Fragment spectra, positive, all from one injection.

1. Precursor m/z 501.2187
84.045[78.4] = C4H6NO+ | 86.097[30.4] = C5H12N+ | 102.055[100.0] = C4H8NO2+ | 129.066[5.5] = C5H9N2O2+ | 130.050[36.9] = C5H8NO3+ | 141.066[5.7] = C6H9N2O2+ |
148.061[50.1] = C5H10NO4+ | 167.082[3.1] | 195.077[5.8] = C9H11N2O3+ | 197.129[77.6] = C10H17N2O2+ | 213.087[8.6] = C9H13N2O4+ | 215.140[5.8] = C10H19N2O3+ |
225.124[32.7] = C11H17N2O3+ | 241.082[45.8] = C10H13N2O5+ | 244.129[3.3] | 259.093[68.8] = C10H15N2O6+ | 277.103[7.2] = C10H17N2O7+ | 326.173[5.8] |
339.951[3.3] | 354.166[10.0] = C16H24N3O6+
-> C21H33N4O10+; most likely C21H32N4O10 as [M+H]+. No structure assigned. (p = 0.88). Eluted at 116 s.
Possible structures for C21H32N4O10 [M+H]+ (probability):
CC(C)CC(NC(=O)C1CCC(=O)N1)C(=O)NC(CCC(=O)O)C(=O)NC(CCC(=O)O)C(=O)O (in silico) 0.13
CCC(C)C(NC(=O)C1CCC(=O)N1)C(=O)NC(CCC(=O)O)C(=O)NC(CCC(=O)O)C(=O)O (in silico) 0.05
other 0.82

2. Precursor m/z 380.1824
86.097[3.5] | 110.072[3.0] | 118.086[4.7] = C5H12NO2+ | 120.081[92.2] = C8H10N+ | 166.086[34.2] = C9H12NO2+ | 187.108[16.0] = C8H15N2O3+ |
215.103[19.0] = C9H15N2O4+ | 218.082[3.1] | 233.113[26.5] = C9H17N2O5+ | 235.108[47.5] = C12H15N2O3+ | 263.103[8.9] = C13H15N2O4+ | 267.060[10.9] |
281.114[100.0] = C13H17N2O5+ loss of C5H9NO | 380.183[25.2] = C18H26N3O6+ (precursor)
-> C18H26N3O6+; most likely C18H25N3O6 as [M+H]+. No structure assigned. (p = 0.99). Eluted at 114 s.
Possible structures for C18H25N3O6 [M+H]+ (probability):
Phe-Asp-Val, CC(C)C(NC(=O)C(CC(=O)O)NC(=O)C(N)Cc1ccccc1)C(=O)O 0.16
Val-Asp-Phe, CC(C)C(N)C(=O)NC(CC(=O)O)C(=O)NC(Cc1ccccc1)C(=O)O 0.08
other 0.76

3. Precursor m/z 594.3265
86.097[4.8] = C5H12N+ | 127.086[13.0] = C6H11N2O+ | 140.069[5.2] | 155.082[100.0] = C7H11N2O2+ | 183.077[4.5] = C8H11N2O3+ | 183.149[96.7] = C10H19N2O+ |
185.092[4.7] = C8H13N2O3+ | 211.145[5.4] = C11H19N2O2+ | 213.087[9.1] = C9H13N2O4+ | 230.114[51.6] = C9H16N3O4+ | 240.171[21.8] = C12H22N3O2+ | 252.135[39.7] = C12H18N3O3+ |
268.166[4.7] = C13H22N3O3+ | 337.224[92.7] | 365.219[57.0] | 434.278[4.4] | 577.301[6.6] = C27H41N6O8+ loss of NH3 | 594.326[67.5] = C27H44N7O8+ (precursor)
-> Tentatively CCC(C)C(NC(=O)C1CCCN1C(=O)CNC(=O)C1CCCN1)C(=O)N1CCCC1C(=O)NC(CC(N)=O)C(=O)O or a related isomer (C27H43N7O8, [M+H]+). (p = 0.70). Eluted at 118 s.
Possible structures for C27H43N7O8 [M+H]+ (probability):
CCC(C)C(NC(=O)C1CCCN1C(=O)CNC(=O)C1CCCN1)C(=O)N1CCCC1C(=O)NC(CC(N)=O)C(=O)O 0.70
CC(C)CC(NC(=O)C1CCCN1C(=O)CNC(=O)C1CCCN1)C(=O)N1CCCC1C(=O)NC(CC(N)=O)C(=O)O (in silico) 0.04
other 0.26

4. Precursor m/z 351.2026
84.045[14.5] = C4H6NO+ | 84.081[14.9] = C5H10N+ | 86.097[10.6] = C5H12N+ | 114.091[6.8] = C6H12NO+ | 115.087[14.6] = C5H11N2O+ | 116.071[15.1] = C5H10NO2+ |
120.081[13.6] = C8H10N+ | 141.065[6.0] = C6H9N2O2+ | 141.102[6.1] = C7H13N2O+ | 142.106[6.9] | 157.077[7.3] = C10H9N2+ | 169.061[11.0] = C7H9N2O3+ |
183.077[21.9] = C8H11N2O3+ | 183.149[100.0] = C10H19N2O+ | 238.086[10.3] | 238.118[7.4] = C11H16N3O3+ | 266.114[47.0] = C12H16N3O4+ loss of C5H11N | 328.140[8.1] |
330.141[5.8] | 333.182[5.7] | 351.204[15.8] = C17H27N4O4+ (precursor)
-> Ion formula probably C17H27N4O4+. This ion alone may not settle the call. (p = 0.68). Eluted at 126 s.

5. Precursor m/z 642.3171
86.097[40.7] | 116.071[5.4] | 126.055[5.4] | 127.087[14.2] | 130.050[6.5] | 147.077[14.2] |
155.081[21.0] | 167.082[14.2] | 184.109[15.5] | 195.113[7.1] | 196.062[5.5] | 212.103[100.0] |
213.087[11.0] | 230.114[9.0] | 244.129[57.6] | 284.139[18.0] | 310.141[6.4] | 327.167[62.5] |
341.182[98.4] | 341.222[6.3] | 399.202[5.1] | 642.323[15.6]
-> Fragments with one fitting formula: 147.077 C5H11N2O3+, 130.050 C5H8NO3+, 127.087 C6H11N2O+, 126.055 C6H8NO2+, 116.071 C5H10NO2+, 86.097 C5H12N+. Eluted at 119 s.

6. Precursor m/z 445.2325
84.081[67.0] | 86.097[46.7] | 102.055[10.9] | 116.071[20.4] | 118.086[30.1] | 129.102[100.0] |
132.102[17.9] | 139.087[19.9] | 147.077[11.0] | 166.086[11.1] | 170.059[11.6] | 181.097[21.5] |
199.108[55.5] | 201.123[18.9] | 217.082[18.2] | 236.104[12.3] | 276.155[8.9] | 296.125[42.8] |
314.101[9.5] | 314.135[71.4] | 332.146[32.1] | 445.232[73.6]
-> Fragments with one fitting formula: 132.102 C6H14NO2+, 118.086 C5H12NO2+, 116.071 C5H10NO2+, 102.055 C4H8NO2+, 86.097 C5H12N+, 84.081 C5H10N+. Eluted at 113 s.

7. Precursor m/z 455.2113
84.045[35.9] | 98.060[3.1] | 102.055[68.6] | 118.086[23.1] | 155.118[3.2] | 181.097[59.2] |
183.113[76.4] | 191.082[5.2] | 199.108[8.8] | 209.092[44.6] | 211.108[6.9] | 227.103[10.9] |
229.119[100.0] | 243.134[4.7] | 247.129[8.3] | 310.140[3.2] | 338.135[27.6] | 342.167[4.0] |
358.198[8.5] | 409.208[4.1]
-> Fragments with one fitting formula: 118.086 C5H12NO2+, 102.055 C4H8NO2+, 84.045 C4H6NO+. Candidate ion formulas, none certain: C18H32N4NaO8+, score 0.14. Eluted at 119 s.

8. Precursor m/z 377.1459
84.960[13.7] | 99.044[5.5] = C5H7O2+ | 172.087[6.9] = C10H10N3+ | 216.077[5.3] = C11H10N3O2+ | 243.088[93.6] = C12H11N4O2+ | 285.113[8.9] |
295.096[4.2] | 303.123[6.9] | 313.107[44.5] = C16H15N3O4+• | 331.118[17.8] = C16H17N3O5+• | 359.136[5.0] = C17H19N4O5+ loss of H2O | 377.146[100.0] = C17H21N4O6+ (precursor)
-> Likely Riboflavin, Cc1cc2nc3c(=O)[nH]c(=O)nc-3n(CC(O)C(O)C(O)CO)c2cc1C (C17H20N4O6, [M+H]+). Class: Pteridines and derivatives. (p = 0.88). Eluted at 124 s.
Possible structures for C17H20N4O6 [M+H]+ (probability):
Riboflavin, Cc1cc2nc3c(=O)[nH]c(=O)nc-3n(CC(O)C(O)C(O)CO)c2cc1C 0.88
other 0.12

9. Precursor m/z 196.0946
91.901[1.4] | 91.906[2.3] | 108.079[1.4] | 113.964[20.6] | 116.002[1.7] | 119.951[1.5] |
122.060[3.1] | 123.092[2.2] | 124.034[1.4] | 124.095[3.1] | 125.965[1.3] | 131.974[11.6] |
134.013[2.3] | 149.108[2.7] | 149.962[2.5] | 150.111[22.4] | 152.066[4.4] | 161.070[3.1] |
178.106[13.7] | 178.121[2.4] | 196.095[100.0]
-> The ion is C8H15NNaO3+. A better scan would help confirm this. Eluted at 123 s.

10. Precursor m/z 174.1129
86.096[100.0] = C5H12N+ loss of C3H4O3 | 128.107[54.8] = C7H14NO+ loss of CH2O2 | 132.102[19.7] = C6H14NO2+ loss of C2H2O
-> Tentatively N-acetyl-l-leucine, CC(=O)NC(CC(C)C)C(=O)O or a related isomer (C8H15NO3, [M+H]+). Class: Carboxylic acids and derivatives. (p = 0.63). Eluted at 116 s.
Possible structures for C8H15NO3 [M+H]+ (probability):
N-acetyl-l-leucine, CC(=O)NC(CC(C)C)C(=O)O 0.63
N-Acetyl-allo-isoleucine, CCC(C)C(NC(C)=O)C(=O)O 0.06
N-acetyl-d-norleucine, CCCCC(NC(C)=O)C(=O)O 0.06
other 0.25

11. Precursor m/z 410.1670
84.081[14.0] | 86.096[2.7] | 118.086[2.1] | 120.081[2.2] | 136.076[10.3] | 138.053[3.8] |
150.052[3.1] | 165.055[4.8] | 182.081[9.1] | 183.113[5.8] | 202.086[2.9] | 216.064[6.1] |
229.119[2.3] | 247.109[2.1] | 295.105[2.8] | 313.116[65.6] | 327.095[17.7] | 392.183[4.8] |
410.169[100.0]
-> Fragments with one fitting formula: 136.076 C8H10NO+, 84.081 C5H10N+. Eluted at 113 s.

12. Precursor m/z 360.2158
84.045[4.0] = C4H6NO+ | 84.081[3.5] | 86.097[87.2] = C5H12N+ | 90.055[4.7] = C3H8NO2+ | 102.055[6.1] = C4H8NO2+ | 112.112[15.6] = C7H14N+ |
116.071[3.7] | 132.102[14.7] = C6H14NO2+ | 143.118[6.8] = C7H15N2O+ | 144.081[7.8] = C10H10N+ | 155.118[4.8] = C8H15N2O+ | 158.118[100.0] = C8H16NO2+ |
169.076[4.8] = C11H9N2+ | 189.124[4.1] = C8H17N2O3+ | 197.129[4.9] = C10H17N2O2+ | 201.124[43.4] = C9H17N2O3+ | 217.097[4.7] | 229.119[15.8] = C10H17N2O4+ |
243.134[10.3] = C11H19N2O4+ | 247.111[8.8] | 247.131[62.6] = C13H17N3O2+• | 314.208[6.5] = C15H28N3O4+ loss of CH2O2
-> C16H30N3O6+; most likely C16H29N3O6 as [M+H]+. No structure assigned. (p = 0.71). Eluted at 118 s.

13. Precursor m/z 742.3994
86.097[15.4] = C5H12N+ | 127.087[5.1] = C6H11N2O+ | 155.082[45.5] = C7H11N2O2+ | 169.134[18.1] = C9H17N2O+ | 185.165[6.5] = C10H21N2O+ | 187.072[6.1] = C7H11N2O4+ |
197.129[17.1] = C10H17N2O2+ | 243.134[5.3] | 254.151[7.9] = C12H20N3O3+ | 256.130[15.5] | 284.124[100.0] | 300.156[8.4] |
355.198[12.6] | 369.214[19.6] | 383.193[32.5] | 397.208[35.0] | 468.282[18.7] | 496.277[29.7] |
567.352[5.9] | 595.345[12.8] | 643.329[7.9] = C28H47N6O11+ loss of C5H9NO | 742.399[67.4] = C33H56N7O12+ (precursor)
-> Tentatively CCC(C)C(NC(=O)C(CCC(=O)O)NC(=O)CNC(=O)C1CCCN1C(=O)C(N)C(C)C)C(=O)NC(C(=O)NC(CCC(=O)O)C(=O)O)C(C)C or a related isomer (C33H55N7O12, [M+H]+). (p = 0.55). Eluted at 129 s.
Possible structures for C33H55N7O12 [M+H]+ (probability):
CCC(C)C(NC(=O)C(CCC(=O)O)NC(=O)CNC(=O)C1CCCN1C(=O)C(N)C(C)C)C(=O)NC(C(=O)NC(CCC(=O)O)C(=O)O)C(C)C 0.55
CC(C)CC(NC(=O)C(CCC(=O)O)NC(=O)CNC(=O)C1CCCN1C(=O)C(N)C(C)C)C(=O)NC(C(=O)NC(CCC(=O)O)C(=O)O)C(C)C (in silico) 0.03
other 0.42

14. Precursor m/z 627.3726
86.097[84.3] = C5H12N+ | 169.134[41.1] = C9H17N2O+ | 173.129[30.6] = C8H17N2O2+ | 183.149[57.8] = C10H19N2O+ | 197.129[59.4] = C10H17N2O2+ | 199.108[24.7] = C9H15N2O3+ |
201.124[20.3] = C9H17N2O3+ | 211.144[46.3] = C11H19N2O2+ | 215.140[17.4] = C10H19N2O3+ | 217.119[100.0] = C9H17N2O4+ | 244.094[22.3] = C9H14N3O5+ | 292.202[28.6] = C16H26N3O2+ |
294.182[33.2] = C15H24N3O3+ | 310.213[16.0] = C16H28N3O3+ | 312.192[56.3] = C15H26N3O4+ | 318.166[36.6] = C13H24N3O6+ | 329.182[40.2] | 383.268[15.8] |
393.250[26.4] | 411.261[71.8] | 529.297[19.2] = C23H41N6O8+ loss of C6H10O | 627.372[88.2] = C29H51N6O9+ (precursor)
-> Tentatively CCC(C)C(NC(=O)C1CCCN1C(=O)C(N)C(C)C)C(=O)NC(C(=O)N1CCCC1C(=O)NC(C(=O)O)C(C)O)C(C)O or a related isomer (C29H50N6O9, [M+H]+). Class: Polypeptides. (p = 0.52). Eluted at 115 s.
Possible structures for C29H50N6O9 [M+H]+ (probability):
CCC(C)C(NC(=O)C1CCCN1C(=O)C(N)C(C)C)C(=O)NC(C(=O)N1CCCC1C(=O)NC(C(=O)O)C(C)O)C(C)O 0.26
CC(C)CC(NC(=O)C1CCCN1C(=O)C(N)C(C)C)C(=O)NC(C(=O)N1CCCC1C(=O)NC(C(=O)O)C(C)O)C(C)O (in silico) 0.06
other 0.68

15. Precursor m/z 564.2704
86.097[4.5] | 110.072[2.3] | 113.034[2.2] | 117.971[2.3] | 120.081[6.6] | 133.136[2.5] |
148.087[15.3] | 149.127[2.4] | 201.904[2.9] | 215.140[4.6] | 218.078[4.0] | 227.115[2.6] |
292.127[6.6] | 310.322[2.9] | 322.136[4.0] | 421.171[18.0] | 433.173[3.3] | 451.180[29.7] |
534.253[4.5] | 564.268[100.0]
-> Fragments with one fitting formula: 120.081 C8H10N+, 113.034 C4H5N2O2+, 86.097 C5H12N+. Eluted at 122 s.

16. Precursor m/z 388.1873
84.081[13.3] = C5H10N+ | 100.076[4.5] = C5H10NO+ | 128.071[53.6] = C6H10NO2+ | 136.076[6.9] = C8H10NO+ | 148.076[90.6] = C9H10NO+ | 217.134[100.0] = C13H17N2O+ |
245.129[54.9] = C14H17N2O2+ | 273.124[56.5] = C15H17N2O3+ | 291.134[23.1] = C15H19N2O4+ loss of C5H7NO | 388.187[12.8] = C20H26N3O5+ (precursor)
-> Ion formula probably C20H26N3O5+. Class: Carboxylic acids and derivatives. (p = 0.79). Eluted at 114 s.

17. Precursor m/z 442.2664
169.061[4.4] = C7H9N2O3+ | 183.076[8.4] = C8H11N2O3+ | 183.149[44.1] = C10H19N2O+ | 229.155[85.6] = C11H21N2O3+ | 238.119[5.7] = C11H16N3O3+ | 266.114[59.6] = C12H16N3O4+ |
351.203[100.0] = C17H27N4O4+ loss of C3H9NO2 | 379.198[12.9] = C18H27N4O5+ loss of C2H9NO | 397.209[18.6] = C18H29N4O6+ loss of C2H7N
-> Ion formula probably C20H36N5O6+. (p = 0.59). Eluted at 124 s.

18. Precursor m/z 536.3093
84.081[22.0] = C5H10N+ | 98.097[19.3] = C6H12N+ | 167.155[99.3] = C10H19N2+ | 195.149[46.9] = C11H19N2O+ | 223.144[100.0] = C12H19N2O2+ | 229.119[51.2] = C10H17N2O4+ |
314.173[4.6] | 320.197[10.2] = C17H26N3O3+ | 326.171[89.9] = C15H24N3O5+ | 536.311[18.5] = C26H42N5O7+ (precursor)
-> Ion formula probably C26H42N5O7+. (p = 0.50). Eluted at 129 s.

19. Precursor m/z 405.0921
106.999[5.9] | 142.087[9.6] = C7H12NO2+ | 145.043[14.8] = C5H9N2OS+ | 157.043[21.3] = C6H9N2OS+ | 173.038[10.7] = C6H9N2O2S+ | 178.036[3.5] |
183.042[3.2] | 184.097[8.3] = C9H14NO3+ | 205.047[5.8] | 307.115[100.0] = C12H23N2O3S2+ loss of H3PO4 | 405.091[3.2] = C12H26N2O7PS2+ (precursor)
-> Likely CSSCCNC(=O)CCNC(=O)C(O)C(C)(C)COP(=O)(O)O (C12H25N2O7PS2, [M+H]+). (p = 0.74). Eluted at 116 s.
Possible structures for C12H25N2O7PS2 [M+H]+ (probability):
CSSCCNC(=O)CCNC(=O)C(O)C(C)(C)COP(=O)(O)O 0.74
other 0.26

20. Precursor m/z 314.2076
86.097[18.4] = C5H12N+ | 98.097[14.2] = C6H12N+ | 112.112[22.3] = C7H14N+ | 141.139[7.9] = C8H17N2+ | 155.118[52.8] = C8H15N2O+ | 169.134[26.4] = C9H17N2O+ |
197.129[33.9] = C10H17N2O2+ | 201.123[100.0] = C9H17N2O3+ | 314.207[9.5] = C15H28N3O4+ (precursor)
-> C15H28N3O4+; most likely C15H27N3O4 as [M+H]+. No structure assigned. Class: Carboxylic acids and derivatives. (p = 0.70). Eluted at 127 s.

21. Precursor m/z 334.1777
84.044[8.8] = C4H6NO+ | 84.081[6.4] = C5H10N+ | 86.097[17.9] = C5H12N+ | 98.060[3.2] | 120.081[14.6] = C8H10N+ | 128.107[7.2] = C7H14NO+ |
129.102[3.8] | 129.110[3.9] | 130.050[4.6] = C5H8NO3+ | 130.065[7.0] = C9H8N+ | 141.102[65.2] = C7H13N2O+ | 144.080[3.2] |
146.060[14.2] = C9H8NO+ | 159.092[4.7] = C10H11N2+ | 166.086[10.8] = C9H12NO2+ | 169.097[42.6] = C8H13N2O2+ | 187.108[5.1] = C8H15N2O3+ | 188.071[72.9] = C11H10NO2+ |
205.098[13.1] = C11H13N2O2+ | 225.102[3.9] | 263.139[100.0] = C14H19N2O3+ loss of C3H5NO | 334.176[29.0] = C17H24N3O4+ (precursor)
-> [M+H]+ of C17H23N3O4; probably Ala-Pro-Phe, CC(N)C(=O)N1CCCC1C(=O)NC(Cc1ccccc1)C(=O)O or a near isomer. (p = 0.71). Eluted at 117 s.
Possible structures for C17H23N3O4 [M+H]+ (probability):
Ala-Pro-Phe, CC(N)C(=O)N1CCCC1C(=O)NC(Cc1ccccc1)C(=O)O 0.71
other 0.29

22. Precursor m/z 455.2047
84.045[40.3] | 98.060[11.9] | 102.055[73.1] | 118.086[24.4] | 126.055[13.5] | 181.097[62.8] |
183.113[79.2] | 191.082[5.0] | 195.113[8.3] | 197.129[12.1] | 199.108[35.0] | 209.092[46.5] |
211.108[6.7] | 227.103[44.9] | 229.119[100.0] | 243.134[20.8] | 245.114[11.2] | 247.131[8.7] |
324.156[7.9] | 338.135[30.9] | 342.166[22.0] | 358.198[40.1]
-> Fragments with one fitting formula: 126.055 C6H8NO2+, 118.086 C5H12NO2+, 102.055 C4H8NO2+, 98.060 C5H8NO+, 84.045 C4H6NO+. Candidate ion formulas, none certain: C21H31N2O9+, score 0.09. Eluted at 121 s.

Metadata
Organism or sample type: Bacillus subtilis
Acquired on: Q Exactive
Study: Bacillus-Fungus interaction IV
